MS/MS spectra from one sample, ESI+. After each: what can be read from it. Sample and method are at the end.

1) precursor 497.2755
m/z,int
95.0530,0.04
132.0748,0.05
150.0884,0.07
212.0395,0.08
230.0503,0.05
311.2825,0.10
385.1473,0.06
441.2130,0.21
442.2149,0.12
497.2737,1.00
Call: Ion formula probably C26H34N8NaO+. This scan alone may not settle the call. tR 5.8 min.

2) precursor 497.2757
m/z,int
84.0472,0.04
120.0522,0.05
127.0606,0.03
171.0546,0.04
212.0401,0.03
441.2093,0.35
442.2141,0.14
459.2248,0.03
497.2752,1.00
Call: Ion formula probably C26H34N8NaO+. This scan alone may not settle the call. tR 5.6 min.

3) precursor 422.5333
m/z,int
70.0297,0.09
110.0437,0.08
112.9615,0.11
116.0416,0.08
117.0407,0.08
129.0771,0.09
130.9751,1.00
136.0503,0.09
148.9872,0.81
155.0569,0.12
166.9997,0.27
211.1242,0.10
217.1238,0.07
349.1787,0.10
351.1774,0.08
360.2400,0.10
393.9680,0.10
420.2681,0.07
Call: Likely inorganic or metal-containing ion. Estimated probability 0.80. tR 5.1 min.

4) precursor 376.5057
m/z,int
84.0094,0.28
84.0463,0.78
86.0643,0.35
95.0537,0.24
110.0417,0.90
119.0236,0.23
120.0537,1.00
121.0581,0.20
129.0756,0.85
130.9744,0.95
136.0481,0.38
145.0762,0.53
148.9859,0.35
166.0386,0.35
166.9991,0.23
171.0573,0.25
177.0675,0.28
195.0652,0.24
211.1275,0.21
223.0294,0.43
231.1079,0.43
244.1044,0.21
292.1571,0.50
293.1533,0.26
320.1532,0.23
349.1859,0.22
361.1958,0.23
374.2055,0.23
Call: Likely inorganic or metal-containing ion. This scan alone may not settle the call. Estimated probability 0.66. tR 4.3 min.

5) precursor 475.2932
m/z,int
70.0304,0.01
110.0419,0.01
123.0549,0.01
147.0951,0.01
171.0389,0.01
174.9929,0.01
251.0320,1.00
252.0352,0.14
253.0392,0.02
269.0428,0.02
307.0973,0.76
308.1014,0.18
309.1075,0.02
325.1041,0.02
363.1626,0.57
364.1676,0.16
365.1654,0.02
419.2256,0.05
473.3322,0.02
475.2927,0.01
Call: Ion formula probably C26H35N8O+. This ion alone may not settle the call. Some main peaks are unassigned, so the spectrum may be mixed. tR 5.6 min.

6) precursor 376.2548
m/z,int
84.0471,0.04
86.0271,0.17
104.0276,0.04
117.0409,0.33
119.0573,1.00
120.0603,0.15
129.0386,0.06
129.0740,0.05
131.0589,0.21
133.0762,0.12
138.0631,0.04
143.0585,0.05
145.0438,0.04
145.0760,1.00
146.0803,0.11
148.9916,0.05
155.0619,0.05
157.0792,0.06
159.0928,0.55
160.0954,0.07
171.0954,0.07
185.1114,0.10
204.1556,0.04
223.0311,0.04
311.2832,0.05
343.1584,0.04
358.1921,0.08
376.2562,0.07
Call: Small ions: 145.0760 C9H9N2+, 133.0762 C8H9N2+. tR 5.7 min.

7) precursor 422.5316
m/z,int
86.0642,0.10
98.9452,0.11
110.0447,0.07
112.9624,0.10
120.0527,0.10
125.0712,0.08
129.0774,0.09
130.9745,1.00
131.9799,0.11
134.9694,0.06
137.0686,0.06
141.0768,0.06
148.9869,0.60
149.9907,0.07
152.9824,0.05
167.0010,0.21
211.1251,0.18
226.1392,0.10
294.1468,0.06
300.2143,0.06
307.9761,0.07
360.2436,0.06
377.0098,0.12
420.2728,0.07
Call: Likely inorganic or metal-containing ion. Estimated probability 0.80. tR 5.0 min.

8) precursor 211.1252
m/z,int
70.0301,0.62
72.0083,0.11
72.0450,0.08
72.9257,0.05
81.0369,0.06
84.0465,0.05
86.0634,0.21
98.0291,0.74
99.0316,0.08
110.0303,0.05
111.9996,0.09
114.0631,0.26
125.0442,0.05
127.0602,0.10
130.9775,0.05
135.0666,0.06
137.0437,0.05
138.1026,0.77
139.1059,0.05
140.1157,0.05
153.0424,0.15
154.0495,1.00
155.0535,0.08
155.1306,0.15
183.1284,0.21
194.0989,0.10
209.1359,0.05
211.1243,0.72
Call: Unknown. tR 4.7 min.

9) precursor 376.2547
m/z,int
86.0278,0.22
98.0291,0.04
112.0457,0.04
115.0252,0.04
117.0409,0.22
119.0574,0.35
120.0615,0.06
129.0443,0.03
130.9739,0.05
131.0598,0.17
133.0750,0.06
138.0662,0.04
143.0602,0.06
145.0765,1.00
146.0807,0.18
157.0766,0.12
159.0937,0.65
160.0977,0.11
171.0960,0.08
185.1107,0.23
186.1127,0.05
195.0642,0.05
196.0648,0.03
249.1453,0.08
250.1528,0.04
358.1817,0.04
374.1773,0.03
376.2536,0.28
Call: Small ions: 157.0766 C10H9N2+, 145.0765 C9H9N2+, 143.0602 C9H7N2+. tR 5.6 min.

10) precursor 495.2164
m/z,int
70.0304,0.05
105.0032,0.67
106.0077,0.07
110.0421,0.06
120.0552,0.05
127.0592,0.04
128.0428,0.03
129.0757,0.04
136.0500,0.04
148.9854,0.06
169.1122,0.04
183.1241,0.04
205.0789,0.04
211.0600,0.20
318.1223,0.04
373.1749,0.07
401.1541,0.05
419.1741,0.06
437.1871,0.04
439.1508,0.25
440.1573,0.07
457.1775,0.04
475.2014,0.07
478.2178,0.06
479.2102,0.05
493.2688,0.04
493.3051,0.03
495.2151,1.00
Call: Small ions: 136.0500 C6H6N3O+. tR 5.1 min.

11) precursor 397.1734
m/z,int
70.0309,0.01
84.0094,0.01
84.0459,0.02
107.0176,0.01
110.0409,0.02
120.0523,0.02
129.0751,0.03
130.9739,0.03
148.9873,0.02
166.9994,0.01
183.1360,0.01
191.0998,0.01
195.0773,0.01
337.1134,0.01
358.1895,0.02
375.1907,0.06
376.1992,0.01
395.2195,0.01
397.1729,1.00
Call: Ion formula probably C20H26N2NaO5+. This scan alone may not settle the call. tR 4.6 min.

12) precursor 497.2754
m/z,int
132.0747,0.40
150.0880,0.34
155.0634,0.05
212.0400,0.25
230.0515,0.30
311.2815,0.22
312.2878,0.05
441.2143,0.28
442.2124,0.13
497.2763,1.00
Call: Ion formula probably C26H34N8NaO+. This scan alone may not settle the call. tR 5.7 min.

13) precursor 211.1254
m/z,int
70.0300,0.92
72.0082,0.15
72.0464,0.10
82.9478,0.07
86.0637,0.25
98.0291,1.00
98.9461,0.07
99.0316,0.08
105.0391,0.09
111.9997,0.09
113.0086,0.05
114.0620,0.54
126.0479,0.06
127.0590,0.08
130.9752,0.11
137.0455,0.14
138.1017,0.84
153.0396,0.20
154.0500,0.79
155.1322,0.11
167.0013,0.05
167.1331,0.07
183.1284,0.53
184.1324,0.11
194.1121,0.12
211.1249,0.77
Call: No confident match or formula. tR 4.7 min.

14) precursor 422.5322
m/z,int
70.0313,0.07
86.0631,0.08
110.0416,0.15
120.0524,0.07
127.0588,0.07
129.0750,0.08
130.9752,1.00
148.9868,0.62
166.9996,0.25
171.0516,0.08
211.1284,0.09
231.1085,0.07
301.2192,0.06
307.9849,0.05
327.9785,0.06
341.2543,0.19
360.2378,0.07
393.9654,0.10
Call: Likely inorganic or metal-containing ion. Estimated probability 0.80. tR 5.0 min.

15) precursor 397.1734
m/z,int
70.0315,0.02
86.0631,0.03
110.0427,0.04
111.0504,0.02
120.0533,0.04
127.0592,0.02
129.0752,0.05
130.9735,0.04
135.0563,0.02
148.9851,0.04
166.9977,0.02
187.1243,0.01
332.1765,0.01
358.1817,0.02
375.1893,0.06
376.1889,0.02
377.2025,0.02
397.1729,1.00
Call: Ion formula probably C20H26N2NaO5+. This scan alone may not settle the call. tR 4.6 min.

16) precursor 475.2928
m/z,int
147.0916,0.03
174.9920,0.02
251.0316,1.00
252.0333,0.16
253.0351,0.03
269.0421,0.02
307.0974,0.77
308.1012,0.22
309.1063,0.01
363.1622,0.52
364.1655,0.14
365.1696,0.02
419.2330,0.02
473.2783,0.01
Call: Ion formula probably C26H35N8O+. This ion alone may not settle the call. Some main peaks are unassigned, so the spectrum may be mixed. tR 5.7 min.

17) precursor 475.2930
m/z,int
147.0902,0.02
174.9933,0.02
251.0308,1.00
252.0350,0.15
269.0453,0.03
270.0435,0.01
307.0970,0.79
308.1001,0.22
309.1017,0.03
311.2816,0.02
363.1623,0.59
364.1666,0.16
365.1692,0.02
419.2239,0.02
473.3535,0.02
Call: Ion formula probably C26H35N8O+. This ion alone may not settle the call. Some main peaks are unassigned, so the spectrum may be mixed. tR 5.7 min.

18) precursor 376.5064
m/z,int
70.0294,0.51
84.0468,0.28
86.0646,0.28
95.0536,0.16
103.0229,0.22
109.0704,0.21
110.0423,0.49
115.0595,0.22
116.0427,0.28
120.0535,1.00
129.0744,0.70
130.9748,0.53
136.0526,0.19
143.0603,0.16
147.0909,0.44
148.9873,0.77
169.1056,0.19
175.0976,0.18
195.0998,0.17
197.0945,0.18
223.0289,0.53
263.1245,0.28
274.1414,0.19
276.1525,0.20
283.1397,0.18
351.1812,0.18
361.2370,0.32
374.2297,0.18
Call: Likely inorganic or metal-containing ion. This scan alone may not settle the call. Estimated probability 0.73. tR 4.4 min.

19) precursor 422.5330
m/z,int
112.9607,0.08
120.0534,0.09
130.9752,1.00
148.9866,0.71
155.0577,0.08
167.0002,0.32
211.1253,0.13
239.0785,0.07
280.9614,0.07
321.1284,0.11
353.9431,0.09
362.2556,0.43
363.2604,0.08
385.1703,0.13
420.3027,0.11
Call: Likely inorganic or metal-containing ion. This scan alone may not settle the call. Estimated probability 0.78. tR 5.2 min.

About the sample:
Sample origin: Propionibacterium sp.
Instrument: impact HD
Preparation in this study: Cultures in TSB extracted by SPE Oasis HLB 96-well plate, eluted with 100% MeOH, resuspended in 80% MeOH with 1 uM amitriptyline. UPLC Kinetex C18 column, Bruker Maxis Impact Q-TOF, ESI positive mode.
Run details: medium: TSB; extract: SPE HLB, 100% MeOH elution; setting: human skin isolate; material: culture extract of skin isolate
Study: Human Skin Microbiome Isolates
Keywords: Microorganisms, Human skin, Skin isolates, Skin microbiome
